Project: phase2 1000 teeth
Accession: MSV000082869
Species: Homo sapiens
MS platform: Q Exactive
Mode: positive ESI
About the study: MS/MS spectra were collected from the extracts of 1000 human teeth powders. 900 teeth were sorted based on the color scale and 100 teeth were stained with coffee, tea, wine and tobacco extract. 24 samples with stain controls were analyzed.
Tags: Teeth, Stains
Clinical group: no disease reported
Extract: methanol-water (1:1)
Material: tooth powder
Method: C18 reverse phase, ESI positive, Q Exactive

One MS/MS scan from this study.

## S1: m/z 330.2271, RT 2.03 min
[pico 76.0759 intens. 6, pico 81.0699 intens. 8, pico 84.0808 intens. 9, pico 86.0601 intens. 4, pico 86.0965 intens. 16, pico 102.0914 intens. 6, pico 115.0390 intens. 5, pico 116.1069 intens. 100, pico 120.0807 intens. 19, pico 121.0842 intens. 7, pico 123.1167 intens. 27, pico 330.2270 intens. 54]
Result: Likely formula C17H31NO5 ([M+H]+, ion C17H32NO5+).
